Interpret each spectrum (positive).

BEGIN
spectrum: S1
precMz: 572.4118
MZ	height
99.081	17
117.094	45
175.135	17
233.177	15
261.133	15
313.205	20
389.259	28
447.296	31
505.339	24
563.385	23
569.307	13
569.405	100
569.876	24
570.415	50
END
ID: Best ion formula, uncertain: C31H58NO8+. This spectrum alone may not be enough to confirm it. Elutes at 487 s.

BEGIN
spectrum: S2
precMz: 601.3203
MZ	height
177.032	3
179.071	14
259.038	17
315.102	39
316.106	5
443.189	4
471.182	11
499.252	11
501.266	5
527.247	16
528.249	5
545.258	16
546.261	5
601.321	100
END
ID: Mass differences fit C4H8 to 545.258. Formula candidates: C28H50NaO12+ (97% of fragment height). Elutes at 491 s.

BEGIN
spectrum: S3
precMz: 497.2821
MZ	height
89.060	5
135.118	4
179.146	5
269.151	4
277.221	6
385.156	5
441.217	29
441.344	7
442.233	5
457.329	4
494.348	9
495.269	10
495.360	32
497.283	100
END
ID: Mass differences fit C4H8 to 441.217. Fragments with one fitting formula: 135.118 C10H15+, 89.060 C4H9O2+. Elutes at 492 s.

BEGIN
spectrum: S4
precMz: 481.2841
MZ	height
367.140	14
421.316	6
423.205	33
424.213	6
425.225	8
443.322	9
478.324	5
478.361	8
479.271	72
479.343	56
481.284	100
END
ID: C32H37N2O2+; most likely C32H36N2O2 as [M+H]+. No structure assigned. Elutes at 496 s.

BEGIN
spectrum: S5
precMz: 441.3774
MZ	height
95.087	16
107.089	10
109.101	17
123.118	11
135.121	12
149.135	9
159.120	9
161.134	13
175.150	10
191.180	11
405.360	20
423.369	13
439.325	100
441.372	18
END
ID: Composition C30H49O2+; not identified further. A better scan would help confirm this. Elutes at 501 s.

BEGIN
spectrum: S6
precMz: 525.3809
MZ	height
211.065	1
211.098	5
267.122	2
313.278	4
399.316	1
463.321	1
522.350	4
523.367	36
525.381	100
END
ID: Composition C28H54NaO7+; not identified further. A better scan would help confirm this. Elutes at 513 s.

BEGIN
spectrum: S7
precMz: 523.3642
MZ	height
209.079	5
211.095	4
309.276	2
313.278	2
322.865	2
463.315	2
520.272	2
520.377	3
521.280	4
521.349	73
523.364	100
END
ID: Best ion formula, uncertain: C28H52NaO7+. A better scan would help confirm this. Elutes at 516 s.

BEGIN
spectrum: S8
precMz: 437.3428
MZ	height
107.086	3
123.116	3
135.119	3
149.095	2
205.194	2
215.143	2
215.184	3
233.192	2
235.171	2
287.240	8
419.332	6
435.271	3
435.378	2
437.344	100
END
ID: Best ion formula, uncertain: C30H45O2+. Confidence 0.83. Elutes at 535 s.
Assigned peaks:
m/z 437.344 C30H45O2+ precursor
m/z 419.332 C30H43O+ (loss of H2O)
m/z 287.240 C20H31O+ (loss of C10H14O)
m/z 235.171 C15H23O2+
m/z 233.192 C16H25O+
m/z 215.143 C15H19O+
m/z 205.194 C15H25+
m/z 149.095 C10H13O+
m/z 123.116 C9H15+
m/z 107.086 C8H11+

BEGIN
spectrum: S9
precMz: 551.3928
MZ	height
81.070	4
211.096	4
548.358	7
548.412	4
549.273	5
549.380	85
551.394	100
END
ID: Best ion formula, uncertain: C30H56NaO7+. A better scan would help confirm this. Elutes at 549 s.

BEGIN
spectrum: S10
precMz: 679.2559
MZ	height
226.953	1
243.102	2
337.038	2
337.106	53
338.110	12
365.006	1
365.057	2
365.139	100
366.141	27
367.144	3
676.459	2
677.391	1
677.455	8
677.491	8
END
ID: Formula candidates: C31H44NaO15+ (77% of fragment height). Elutes at 572 s.

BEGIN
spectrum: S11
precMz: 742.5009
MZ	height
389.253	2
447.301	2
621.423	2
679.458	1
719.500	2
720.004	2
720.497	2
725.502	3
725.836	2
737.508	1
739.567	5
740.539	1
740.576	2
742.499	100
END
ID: Unknown. Elutes at 573 s.

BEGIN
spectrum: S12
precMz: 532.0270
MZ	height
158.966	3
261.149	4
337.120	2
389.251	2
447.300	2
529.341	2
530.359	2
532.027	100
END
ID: Reads as inorganic or metal-containing ion. A better scan would help confirm this. Confidence 0.68. Elutes at 576 s.

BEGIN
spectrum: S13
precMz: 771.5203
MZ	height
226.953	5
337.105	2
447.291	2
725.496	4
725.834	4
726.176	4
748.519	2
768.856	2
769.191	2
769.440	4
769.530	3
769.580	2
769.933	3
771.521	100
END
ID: Unassigned. Elutes at 583 s.

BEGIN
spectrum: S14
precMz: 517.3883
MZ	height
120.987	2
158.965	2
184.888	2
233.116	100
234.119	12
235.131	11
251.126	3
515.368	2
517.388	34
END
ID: C30H54NaO5+; most likely C30H54O5 as [M+Na]+. No structure assigned. A better scan would help confirm this. Confidence 0.80. Elutes at 584 s.

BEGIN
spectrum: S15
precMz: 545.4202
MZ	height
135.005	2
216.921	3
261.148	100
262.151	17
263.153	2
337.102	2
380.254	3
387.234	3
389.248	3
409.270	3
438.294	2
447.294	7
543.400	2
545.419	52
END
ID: C32H58NaO5+; most likely C32H58O5 as [M+Na]+. No structure assigned. Confidence 0.87. Elutes at 593 s.
Candidates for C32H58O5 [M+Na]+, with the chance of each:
CCCCCCCCCCCCCCCCCC(=O)OC1CCC(C)C23OC(C)C(CC(O)C12C)C3O (in silico): 0.04
CCCCCCCCCCCCCCCCCC(=O)OC1CCC(O)C2CC(=O)OC(C)CCCCC12 (in silico): 0.03
CCCCCCCCCCCCCCCCCOC1OC2OC3(C)CCC4C(C)CCC(C1C)C24OO3 (in silico): 0.03
something else: 0.90

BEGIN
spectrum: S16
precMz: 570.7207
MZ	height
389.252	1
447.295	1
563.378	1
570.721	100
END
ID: Reads as inorganic or metal-containing ion. A better scan would help confirm this. Confidence 0.72. Elutes at 605 s.

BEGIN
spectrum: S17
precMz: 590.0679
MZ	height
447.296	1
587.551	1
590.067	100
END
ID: Reads as inorganic or metal-containing ion. A better scan would help confirm this. Confidence 0.78. Elutes at 614 s.

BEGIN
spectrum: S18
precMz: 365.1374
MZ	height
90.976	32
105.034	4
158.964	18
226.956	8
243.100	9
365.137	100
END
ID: Best ion formula, uncertain: C20H22NaO5+. A better scan would help confirm this. Elutes at 625 s.

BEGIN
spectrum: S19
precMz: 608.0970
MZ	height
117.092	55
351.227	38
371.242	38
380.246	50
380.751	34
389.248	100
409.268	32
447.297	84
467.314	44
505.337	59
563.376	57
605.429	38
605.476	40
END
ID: Reads as inorganic or metal-containing ion. A better scan would help confirm this. Confidence 0.75. Elutes at 626 s.

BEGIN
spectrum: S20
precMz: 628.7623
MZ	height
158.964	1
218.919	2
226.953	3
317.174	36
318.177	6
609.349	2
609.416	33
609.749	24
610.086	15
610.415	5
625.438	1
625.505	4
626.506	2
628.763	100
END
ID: Reads as inorganic or metal-containing ion. A better scan would help confirm this. Confidence 0.76. Elutes at 635 s.

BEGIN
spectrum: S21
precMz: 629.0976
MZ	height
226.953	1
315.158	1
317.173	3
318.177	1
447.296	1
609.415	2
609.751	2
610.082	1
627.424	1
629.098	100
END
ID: Reads as inorganic or metal-containing ion. A better scan would help confirm this. Confidence 0.65. Elutes at 638 s.

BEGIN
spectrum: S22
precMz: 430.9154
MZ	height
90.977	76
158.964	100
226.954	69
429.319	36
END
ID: Reads as inorganic or metal-containing ion. Confidence 0.80. Elutes at 640 s.

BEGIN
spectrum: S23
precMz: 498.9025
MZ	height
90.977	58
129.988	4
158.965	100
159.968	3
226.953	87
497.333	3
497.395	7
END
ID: Likely salt cluster ion: C7H3O10F6Na6+. Confidence 0.96. Elutes at 663 s.

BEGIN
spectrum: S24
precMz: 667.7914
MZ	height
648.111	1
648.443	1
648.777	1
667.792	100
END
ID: Reads as inorganic or metal-containing ion. A better scan would help confirm this. Confidence 0.76. Elutes at 673 s.

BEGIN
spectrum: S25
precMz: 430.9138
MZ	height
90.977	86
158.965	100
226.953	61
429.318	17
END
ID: Reads as inorganic or metal-containing ion. Confidence 0.80. Elutes at 678 s.

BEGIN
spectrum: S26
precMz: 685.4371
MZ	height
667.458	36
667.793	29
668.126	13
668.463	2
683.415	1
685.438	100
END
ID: Composition C42H63NaO4P+; not identified further. Another ion of the same compound would help confirm this. Elutes at 681 s.

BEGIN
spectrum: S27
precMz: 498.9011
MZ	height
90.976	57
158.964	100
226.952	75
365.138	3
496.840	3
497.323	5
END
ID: Likely salt cluster ion: C7H3O10F6Na6+. Confidence 0.96. Elutes at 696 s.

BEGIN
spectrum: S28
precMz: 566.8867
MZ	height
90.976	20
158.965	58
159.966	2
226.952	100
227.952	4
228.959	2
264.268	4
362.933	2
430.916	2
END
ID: Reads as inorganic or metal-containing ion. Confidence 0.80. Elutes at 696 s.

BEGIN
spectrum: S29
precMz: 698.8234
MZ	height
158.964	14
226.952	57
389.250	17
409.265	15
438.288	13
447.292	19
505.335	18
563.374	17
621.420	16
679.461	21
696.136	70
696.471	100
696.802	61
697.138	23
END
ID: Reads as inorganic or metal-containing ion. A better scan would help confirm this. Confidence 0.56. Elutes at 708 s.

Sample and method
Sample origin: Homo sapiens
Acquired on: impact
Preparation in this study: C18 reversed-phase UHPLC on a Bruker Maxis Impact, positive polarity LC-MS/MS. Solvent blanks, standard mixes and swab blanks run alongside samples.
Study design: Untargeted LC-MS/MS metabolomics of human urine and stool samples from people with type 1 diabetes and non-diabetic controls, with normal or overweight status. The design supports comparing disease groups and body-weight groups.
Method: C18 RP-UHPLC, positive mode, Bruker Maxis Impact
Data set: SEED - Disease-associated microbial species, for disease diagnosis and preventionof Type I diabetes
